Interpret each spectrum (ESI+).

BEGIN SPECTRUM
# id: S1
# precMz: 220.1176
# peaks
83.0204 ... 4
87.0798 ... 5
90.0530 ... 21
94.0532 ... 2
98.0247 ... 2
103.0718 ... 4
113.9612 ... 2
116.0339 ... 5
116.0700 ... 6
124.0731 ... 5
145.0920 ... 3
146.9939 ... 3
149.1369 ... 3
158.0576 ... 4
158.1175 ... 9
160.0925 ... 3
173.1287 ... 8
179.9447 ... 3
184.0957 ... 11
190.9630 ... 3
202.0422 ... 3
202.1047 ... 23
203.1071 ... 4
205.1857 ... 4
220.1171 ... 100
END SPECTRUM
The ion is C9H18NO5+. RT 1.1 min.

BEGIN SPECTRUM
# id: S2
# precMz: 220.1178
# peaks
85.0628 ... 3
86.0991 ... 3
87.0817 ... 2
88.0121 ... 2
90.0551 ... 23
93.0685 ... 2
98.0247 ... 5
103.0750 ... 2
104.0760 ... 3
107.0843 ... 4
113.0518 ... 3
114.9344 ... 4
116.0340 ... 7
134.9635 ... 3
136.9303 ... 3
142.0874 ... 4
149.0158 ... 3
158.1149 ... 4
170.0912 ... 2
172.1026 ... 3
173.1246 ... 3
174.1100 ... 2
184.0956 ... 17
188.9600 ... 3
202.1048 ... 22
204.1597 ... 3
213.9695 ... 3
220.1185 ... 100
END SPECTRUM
The ion is C9H18NO5+. A better scan would help confirm this. RT 1.1 min.

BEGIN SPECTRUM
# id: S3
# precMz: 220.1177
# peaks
90.0558 ... 24 [C3H8NO2+]
98.0218 ... 2
103.0754 ... 6 [C5H11O2+ (piece *C(O)C(C)(C)CO)]
116.0337 ... 9 [C4H6NO3+ (piece *C(=O)NCCC(=O)O)]
124.0726 ... 10
130.0881 ... 2
131.0271 ... 4
132.1074 ... 2
142.0827 ... 4
160.0976 ... 2 [C7H14NO3+ (piece *CNC(=O)C(O)C(C)(C)CO)]
160.9517 ... 3
163.0011 ... 1
166.0835 ... 2
172.9649 ... 2
174.1136 ... 2
184.0968 ... 15 [C9H14NO3+ (2 H2O lost)]
185.0857 ... 2
185.1014 ... 2
193.0348 ... 2
202.1077 ... 19 [C9H16NO4+ (H2O lost)]
203.1127 ... 4
220.1168 ... 100 [C9H18NO5+ (precursor)]
END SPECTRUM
Likely pantothenic acid, CC(C)(CO)C(O)C(=O)NCCC(=O)O (C9H17NO5, [M+H]+). Likely class: Organooxygen compounds. A better scan would help confirm this. RT 1.2 min.
Candidates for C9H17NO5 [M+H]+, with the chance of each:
  pantothenic acid, CC(C)(CO)C(O)C(=O)NCCC(=O)O, p=0.87
  other, p=0.13

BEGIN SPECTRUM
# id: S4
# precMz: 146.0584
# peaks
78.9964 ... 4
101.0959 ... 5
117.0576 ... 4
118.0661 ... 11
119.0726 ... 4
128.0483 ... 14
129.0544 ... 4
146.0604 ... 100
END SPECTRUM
Precursor loses H2O to 128.0483. RT 1.2 min.

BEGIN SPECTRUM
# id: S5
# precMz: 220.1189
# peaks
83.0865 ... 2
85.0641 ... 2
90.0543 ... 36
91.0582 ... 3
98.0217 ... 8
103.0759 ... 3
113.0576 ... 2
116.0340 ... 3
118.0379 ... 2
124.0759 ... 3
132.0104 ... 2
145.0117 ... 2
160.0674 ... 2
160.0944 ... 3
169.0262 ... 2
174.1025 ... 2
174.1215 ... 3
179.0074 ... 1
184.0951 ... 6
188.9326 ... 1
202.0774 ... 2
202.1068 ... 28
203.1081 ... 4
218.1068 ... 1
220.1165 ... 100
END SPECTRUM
Fragments with one fitting formula: 174.1025 C10H12N3+, 116.0340 C4H6NO3+, 90.0543 C3H8NO2+. RT 1.3 min.

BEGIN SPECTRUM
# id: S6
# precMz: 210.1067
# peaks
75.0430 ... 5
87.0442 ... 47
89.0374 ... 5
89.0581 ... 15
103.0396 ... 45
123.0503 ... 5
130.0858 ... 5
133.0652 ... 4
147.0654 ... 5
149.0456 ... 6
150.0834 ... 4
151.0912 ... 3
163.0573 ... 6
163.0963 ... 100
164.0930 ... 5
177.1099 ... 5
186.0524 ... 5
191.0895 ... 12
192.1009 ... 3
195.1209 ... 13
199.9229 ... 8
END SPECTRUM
Unknown. RT 1.4 min.

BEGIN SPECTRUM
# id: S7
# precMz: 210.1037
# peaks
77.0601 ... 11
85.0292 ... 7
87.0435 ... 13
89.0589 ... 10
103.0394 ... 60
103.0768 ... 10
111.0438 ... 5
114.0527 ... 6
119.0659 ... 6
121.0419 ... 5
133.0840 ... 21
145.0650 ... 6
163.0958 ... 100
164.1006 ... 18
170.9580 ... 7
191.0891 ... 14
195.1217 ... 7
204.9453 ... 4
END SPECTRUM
No annotation. RT 1.4 min.

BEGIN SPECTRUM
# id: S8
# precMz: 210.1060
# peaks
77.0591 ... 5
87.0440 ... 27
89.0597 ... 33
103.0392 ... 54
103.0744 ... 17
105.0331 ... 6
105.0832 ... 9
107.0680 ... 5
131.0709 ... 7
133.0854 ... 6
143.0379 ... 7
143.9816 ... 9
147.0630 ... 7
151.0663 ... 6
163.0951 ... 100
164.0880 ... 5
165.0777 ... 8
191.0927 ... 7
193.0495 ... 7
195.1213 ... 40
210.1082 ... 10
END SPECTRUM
Unknown. RT 1.4 min.

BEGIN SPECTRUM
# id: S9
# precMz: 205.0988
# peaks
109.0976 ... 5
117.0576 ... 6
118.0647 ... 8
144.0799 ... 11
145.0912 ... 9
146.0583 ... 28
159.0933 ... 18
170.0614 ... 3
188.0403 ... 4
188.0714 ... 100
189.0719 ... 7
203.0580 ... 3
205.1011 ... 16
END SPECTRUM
Precursor loses NH3 to 188.0714, CH2O2 to 159.0933. RT 1.8 min.

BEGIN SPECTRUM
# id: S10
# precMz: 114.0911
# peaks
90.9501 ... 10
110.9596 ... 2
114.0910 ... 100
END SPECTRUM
The ion is C6H12NO+. A better scan would help confirm this. RT 1.8 min.

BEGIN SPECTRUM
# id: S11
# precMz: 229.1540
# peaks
86.0959 ... 53 [C5H12N+]
116.0706 ... 48 [C5H10NO2+]
117.0734 ... 6
123.1162 ... 7 [C9H15+]
128.9541 ... 9
150.9935 ... 10
160.0924 ... 13
166.1313 ... 12
181.9476 ... 10
182.1541 ... 8
204.9620 ... 8
212.1173 ... 14
212.1759 ... 8
229.1554 ... 100 [C11H21N2O3+ (precursor)]
END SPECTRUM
Ion C11H21N2O3+, likely [M+H]+ of C11H20N2O3; structure open. A better scan would help confirm this. RT 2.0 min.
Candidates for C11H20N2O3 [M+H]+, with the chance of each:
  H-Ile-Pro-OH, CCC(C)C(N)C(=O)N1CCCC1C(=O)O, p=0.09
  Leucylproline, CC(C)CC(N)C(=O)N1CCCC1C(=O)O, p=0.07
  other, p=0.84

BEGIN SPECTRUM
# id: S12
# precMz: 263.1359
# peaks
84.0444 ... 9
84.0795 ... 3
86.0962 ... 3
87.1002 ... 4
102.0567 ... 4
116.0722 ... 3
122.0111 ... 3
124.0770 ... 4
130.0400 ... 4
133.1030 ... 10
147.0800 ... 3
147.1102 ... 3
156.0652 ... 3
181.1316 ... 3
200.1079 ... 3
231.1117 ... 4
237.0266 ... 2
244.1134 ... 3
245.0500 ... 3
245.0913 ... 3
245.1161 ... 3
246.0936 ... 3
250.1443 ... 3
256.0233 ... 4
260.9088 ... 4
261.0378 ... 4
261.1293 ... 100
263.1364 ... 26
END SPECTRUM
Ion formula probably C12H20N2NaO3+. Another ion of the same compound would help confirm this. RT 2.0 min.

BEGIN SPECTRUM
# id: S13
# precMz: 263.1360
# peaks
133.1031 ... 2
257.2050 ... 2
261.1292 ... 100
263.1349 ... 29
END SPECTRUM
Ion formula probably C12H20N2NaO3+. Another ion of the same compound would help confirm this. RT 2.1 min.

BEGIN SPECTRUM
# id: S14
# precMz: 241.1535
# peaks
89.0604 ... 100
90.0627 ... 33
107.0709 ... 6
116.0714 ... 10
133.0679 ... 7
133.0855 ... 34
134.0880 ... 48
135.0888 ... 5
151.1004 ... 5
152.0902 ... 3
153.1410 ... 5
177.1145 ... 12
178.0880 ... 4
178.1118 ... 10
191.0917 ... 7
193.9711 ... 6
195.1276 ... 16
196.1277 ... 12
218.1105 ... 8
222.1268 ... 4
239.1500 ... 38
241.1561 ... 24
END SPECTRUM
Ion formula probably C12H21N2O3+. A better scan would help confirm this. RT 2.1 min.

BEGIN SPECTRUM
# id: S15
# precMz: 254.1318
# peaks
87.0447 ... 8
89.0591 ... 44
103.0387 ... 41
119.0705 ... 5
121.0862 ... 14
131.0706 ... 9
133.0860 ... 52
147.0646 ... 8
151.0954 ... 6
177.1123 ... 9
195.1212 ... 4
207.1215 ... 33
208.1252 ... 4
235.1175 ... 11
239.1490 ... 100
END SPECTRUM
No annotation. RT 2.1 min.

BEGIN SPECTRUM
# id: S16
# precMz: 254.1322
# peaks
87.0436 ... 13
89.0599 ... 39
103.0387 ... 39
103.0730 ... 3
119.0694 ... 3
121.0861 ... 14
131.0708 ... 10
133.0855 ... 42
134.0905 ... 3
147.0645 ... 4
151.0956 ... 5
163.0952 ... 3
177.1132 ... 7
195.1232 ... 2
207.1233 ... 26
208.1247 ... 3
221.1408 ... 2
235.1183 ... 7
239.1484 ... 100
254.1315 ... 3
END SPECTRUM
Not annotated. RT 2.1 min.

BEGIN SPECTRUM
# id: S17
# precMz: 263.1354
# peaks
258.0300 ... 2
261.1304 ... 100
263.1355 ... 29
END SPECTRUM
Ion formula probably C12H20N2NaO3+. Another ion of the same compound would help confirm this. RT 2.1 min.

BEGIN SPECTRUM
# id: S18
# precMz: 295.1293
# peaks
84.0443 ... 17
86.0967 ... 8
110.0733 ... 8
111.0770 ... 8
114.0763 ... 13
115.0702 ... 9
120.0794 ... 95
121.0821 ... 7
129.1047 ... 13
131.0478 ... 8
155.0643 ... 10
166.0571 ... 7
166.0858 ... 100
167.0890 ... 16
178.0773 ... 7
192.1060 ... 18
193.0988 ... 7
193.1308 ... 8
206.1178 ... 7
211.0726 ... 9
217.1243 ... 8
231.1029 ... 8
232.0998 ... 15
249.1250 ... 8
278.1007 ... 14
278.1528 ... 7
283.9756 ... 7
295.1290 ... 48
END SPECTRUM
Tentatively Glutamylphenylalanine, NC(CCC(=O)NC(Cc1ccccc1)C(=O)O)C(=O)O (C14H18N2O5, [M+H]+). RT 2.2 min.

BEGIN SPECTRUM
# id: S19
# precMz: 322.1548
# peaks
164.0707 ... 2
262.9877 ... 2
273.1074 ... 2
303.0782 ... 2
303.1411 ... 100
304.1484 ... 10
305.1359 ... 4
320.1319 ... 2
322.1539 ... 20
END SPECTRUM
Ion formula probably C19H20N3O2+. A better scan would help confirm this. RT 2.2 min.

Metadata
Organism: Homo sapiens
Mass spectrometer: maXis impact HD
Method: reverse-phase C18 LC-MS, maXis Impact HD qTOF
Material: stool (fecal swab)
Extract: 90% ethanol-water
Study: American Gut Phase 1 - Metabolomics
Keywords: human, stool, fecal, metabolome
